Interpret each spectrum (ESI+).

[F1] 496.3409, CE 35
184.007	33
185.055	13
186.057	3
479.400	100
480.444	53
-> Best ion formula, uncertain: C24H51NO7P+. A better scan would help confirm this. Some main peaks are unassigned, so the spectrum may be mixed. Retention time: 88.3 min.

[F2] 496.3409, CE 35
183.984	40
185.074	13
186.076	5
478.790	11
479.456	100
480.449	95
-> Best ion formula, uncertain: C24H51NO7P+. Some main peaks are unassigned, so the spectrum may be mixed. Retention time: 88.3 min.

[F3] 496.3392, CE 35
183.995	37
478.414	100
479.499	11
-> Best ion formula, uncertain: C24H51NO7P+. Some main peaks are unassigned, so the spectrum may be mixed. Retention time: 88.6 min.

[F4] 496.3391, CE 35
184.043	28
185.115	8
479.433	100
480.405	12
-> Best ion formula, uncertain: C24H51NO7P+. A better scan would help confirm this. Some main peaks are unassigned, so the spectrum may be mixed. Retention time: 88.7 min.

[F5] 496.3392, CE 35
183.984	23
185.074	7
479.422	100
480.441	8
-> Best ion formula, uncertain: C24H51NO7P+. A better scan would help confirm this. Some main peaks are unassigned, so the spectrum may be mixed. Retention time: 88.7 min.

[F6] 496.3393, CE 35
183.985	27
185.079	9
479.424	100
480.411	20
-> Best ion formula, uncertain: C24H51NO7P+. A better scan would help confirm this. Some main peaks are unassigned, so the spectrum may be mixed. Retention time: 88.8 min.

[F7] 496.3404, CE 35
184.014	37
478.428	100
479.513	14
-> Composition C24H51NO7P+; not identified further. Some main peaks are unassigned, so the spectrum may be mixed. Retention time: 89.0 min.

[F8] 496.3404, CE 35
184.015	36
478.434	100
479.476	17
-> Best ion formula, uncertain: C24H51NO7P+. A better scan would help confirm this. Some main peaks are unassigned, so the spectrum may be mixed. Retention time: 89.1 min.

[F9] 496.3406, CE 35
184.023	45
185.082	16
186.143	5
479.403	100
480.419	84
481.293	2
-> Best ion formula, uncertain: C24H51NO7P+. A better scan would help confirm this. Some main peaks are unassigned, so the spectrum may be mixed. Retention time: 89.2 min.

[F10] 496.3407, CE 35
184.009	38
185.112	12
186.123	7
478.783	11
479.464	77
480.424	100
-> Best ion formula, uncertain: C24H51NO7P+. A better scan would help confirm this. Some main peaks are unassigned, so the spectrum may be mixed. Retention time: 89.2 min.

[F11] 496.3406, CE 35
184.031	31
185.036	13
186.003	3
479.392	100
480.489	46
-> Best ion formula, uncertain: C24H51NO7P+. A better scan would help confirm this. Some main peaks are unassigned, so the spectrum may be mixed. Retention time: 89.3 min.

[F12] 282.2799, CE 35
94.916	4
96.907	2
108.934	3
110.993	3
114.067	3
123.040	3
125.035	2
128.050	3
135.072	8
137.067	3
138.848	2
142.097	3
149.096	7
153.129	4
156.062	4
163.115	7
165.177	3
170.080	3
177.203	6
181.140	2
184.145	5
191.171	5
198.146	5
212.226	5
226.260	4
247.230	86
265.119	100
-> Best ion formula, uncertain: C18H36NO+. A better scan would help confirm this. Some main peaks are unassigned, so the spectrum may be mixed. Retention time: 89.3 min.

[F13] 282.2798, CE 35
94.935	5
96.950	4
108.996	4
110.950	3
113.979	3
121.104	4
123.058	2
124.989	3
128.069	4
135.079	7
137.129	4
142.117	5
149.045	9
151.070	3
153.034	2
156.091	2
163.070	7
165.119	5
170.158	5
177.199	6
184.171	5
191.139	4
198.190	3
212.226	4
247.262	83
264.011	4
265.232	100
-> Best ion formula, uncertain: C18H36NO+. A better scan would help confirm this. Some main peaks are unassigned, so the spectrum may be mixed. Retention time: 89.4 min.

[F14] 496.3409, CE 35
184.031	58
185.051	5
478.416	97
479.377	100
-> Best ion formula, uncertain: C24H51NO7P+. A better scan would help confirm this. Some main peaks are unassigned, so the spectrum may be mixed. Retention time: 89.5 min.

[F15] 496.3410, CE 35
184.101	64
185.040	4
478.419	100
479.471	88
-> Best ion formula, uncertain: C24H51NO7P+. A better scan would help confirm this. Some main peaks are unassigned, so the spectrum may be mixed. Retention time: 89.5 min.

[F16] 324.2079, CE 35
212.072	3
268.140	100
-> Best ion formula, uncertain: C20H26N3O+. A better scan would help confirm this. Some main peaks are unassigned, so the spectrum may be mixed. Retention time: 89.7 min.

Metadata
Listed for the study as a whole: Petroselinum crispum, blank sample
MS platform: LTQ-FT (Thermo Fisher Scientific)
Sample: organism: Petroselinum crispum; treatment: cultivation shelf grown; cultivar: Paramount
Data set: LC-MS analysis of parsley
Repository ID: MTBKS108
